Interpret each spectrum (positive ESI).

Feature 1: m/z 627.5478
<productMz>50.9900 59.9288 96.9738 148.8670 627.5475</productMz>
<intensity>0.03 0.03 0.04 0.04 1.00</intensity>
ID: Likely inorganic or metal-containing ion. Eluted at 14.7 min.

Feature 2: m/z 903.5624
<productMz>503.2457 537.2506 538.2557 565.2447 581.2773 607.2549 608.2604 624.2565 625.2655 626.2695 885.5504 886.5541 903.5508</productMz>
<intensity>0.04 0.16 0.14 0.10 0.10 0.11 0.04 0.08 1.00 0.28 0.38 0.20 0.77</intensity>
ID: Best ion formula, uncertain: C55H75N4O7+. This ion alone may not settle the call. Eluted at 14.6 min.

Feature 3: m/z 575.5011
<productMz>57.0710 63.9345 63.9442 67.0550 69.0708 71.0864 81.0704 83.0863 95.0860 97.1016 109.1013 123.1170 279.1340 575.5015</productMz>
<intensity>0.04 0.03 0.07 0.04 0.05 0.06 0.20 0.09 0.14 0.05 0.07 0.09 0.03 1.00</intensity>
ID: By mass alone: 123.1170 C9H15+, 109.1013 C8H13+, 97.1016 C7H13+, 95.0860 C7H11+, 83.0863 C6H11+, 81.0704 C6H9+, 71.0864 C5H11+, 69.0708 C5H9+, 67.0550 C5H7+. Ranked ion formulas (unconfirmed): C37H67O4+ (score 0.45, explains 76%); C35H68NaO4+ (score 0.10, explains 76%). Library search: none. Eluted at 14.8 min.

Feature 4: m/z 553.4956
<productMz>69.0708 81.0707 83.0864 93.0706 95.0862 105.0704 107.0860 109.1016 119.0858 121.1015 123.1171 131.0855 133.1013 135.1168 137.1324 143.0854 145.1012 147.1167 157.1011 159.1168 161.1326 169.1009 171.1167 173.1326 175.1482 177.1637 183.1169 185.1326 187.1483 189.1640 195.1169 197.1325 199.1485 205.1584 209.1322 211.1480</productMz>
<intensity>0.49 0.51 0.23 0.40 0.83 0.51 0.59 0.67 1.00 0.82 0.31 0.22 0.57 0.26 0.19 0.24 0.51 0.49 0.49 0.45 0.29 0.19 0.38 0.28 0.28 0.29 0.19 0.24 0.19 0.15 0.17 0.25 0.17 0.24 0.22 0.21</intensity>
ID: By mass alone: 123.1171 C9H15+, 121.1015 C9H13+, 119.0858 C9H11+, 109.1016 C8H13+, 107.0860 C8H11+, 105.0704 C8H9+, 95.0862 C7H11+, 93.0706 C7H9+, 83.0864 C6H11+, 81.0707 C6H9+, 69.0708 C5H9+. Ranked ion formulas (unconfirmed): C38H65O2+ (score 0.30, explains 55%). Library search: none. Eluted at 14.9 min.

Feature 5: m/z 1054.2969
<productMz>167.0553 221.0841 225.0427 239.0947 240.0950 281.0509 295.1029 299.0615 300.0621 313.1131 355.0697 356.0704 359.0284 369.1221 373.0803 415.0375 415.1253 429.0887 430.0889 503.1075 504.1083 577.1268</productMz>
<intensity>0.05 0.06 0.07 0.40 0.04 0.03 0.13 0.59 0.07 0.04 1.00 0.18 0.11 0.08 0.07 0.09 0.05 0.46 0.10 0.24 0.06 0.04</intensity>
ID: Likely siloxane background ion. Eluted at 14.6 min.

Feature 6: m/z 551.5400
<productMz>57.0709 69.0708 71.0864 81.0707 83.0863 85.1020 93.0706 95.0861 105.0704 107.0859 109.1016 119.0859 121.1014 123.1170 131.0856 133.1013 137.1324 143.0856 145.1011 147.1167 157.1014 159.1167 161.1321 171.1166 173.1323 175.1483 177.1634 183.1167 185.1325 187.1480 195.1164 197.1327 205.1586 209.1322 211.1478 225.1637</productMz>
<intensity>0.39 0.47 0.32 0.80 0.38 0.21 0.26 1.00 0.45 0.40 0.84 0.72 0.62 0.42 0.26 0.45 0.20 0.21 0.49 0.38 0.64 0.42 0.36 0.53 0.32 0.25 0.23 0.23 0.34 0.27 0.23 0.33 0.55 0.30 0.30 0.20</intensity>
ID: Ranked ion formulas (unconfirmed): C36H71O3+ (score 0.69, explains 53%). If right, neutral C36H70O3, [M+H]+. Under C36H71O3+: fragments: 175.1483 C13H19+, 159.1167 C12H15+, 147.1167 C11H15+, 145.1011 C11H13+, 137.1324 C10H17+, 133.1013 C10H13+, 131.0856 C10H11+, 123.1170 C9H15+, 121.1014 C9H13+, 119.0859 C9H11+, 109.1016 C8H13+, 107.0859 C8H11+, 105.0704 C8H9+, 95.0861 C7H11+, 93.0706 C7H9+, 85.1020 C6H13+, 83.0863 C6H11+, 81.0707 C6H9+, 71.0864 C5H11+, 69.0708 C5H9+, 57.0709 C4H9+. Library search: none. Eluted at 14.9 min.

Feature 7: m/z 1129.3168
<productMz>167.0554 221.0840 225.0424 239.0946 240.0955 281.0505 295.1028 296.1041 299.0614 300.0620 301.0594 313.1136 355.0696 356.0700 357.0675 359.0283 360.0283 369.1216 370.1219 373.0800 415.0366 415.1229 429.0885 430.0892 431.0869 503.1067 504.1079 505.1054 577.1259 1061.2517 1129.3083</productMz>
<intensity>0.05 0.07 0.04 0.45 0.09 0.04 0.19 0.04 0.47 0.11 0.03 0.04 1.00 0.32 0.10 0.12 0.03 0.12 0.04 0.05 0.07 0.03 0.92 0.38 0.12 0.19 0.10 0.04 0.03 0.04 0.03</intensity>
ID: Likely siloxane background ion. Eluted at 14.8 min.

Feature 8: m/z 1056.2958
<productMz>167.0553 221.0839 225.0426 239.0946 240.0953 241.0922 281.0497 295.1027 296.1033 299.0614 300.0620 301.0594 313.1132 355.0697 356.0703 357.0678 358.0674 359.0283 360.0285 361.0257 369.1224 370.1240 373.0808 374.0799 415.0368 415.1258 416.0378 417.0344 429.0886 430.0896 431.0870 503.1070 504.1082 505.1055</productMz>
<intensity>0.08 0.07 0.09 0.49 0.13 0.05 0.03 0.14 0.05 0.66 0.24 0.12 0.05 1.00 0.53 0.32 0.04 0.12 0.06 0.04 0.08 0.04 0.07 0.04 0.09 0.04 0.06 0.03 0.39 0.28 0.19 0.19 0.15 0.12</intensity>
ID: Likely siloxane background ion. Eluted at 14.6 min.

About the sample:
Organism or sample type: Desmonostoc muscorum
Mass spectrometer: Q Exactive Focus
Preparation in this study: SPE fractionation with n-hexane, ethyl acetate and methanol; analysed on a Q Exactive Focus.
Strain: LEGE 12446
Material: cyanobacterial biomass extract
Method: Q Exactive Focus
Data set: Desmonostoc muscorum LEGE 12446
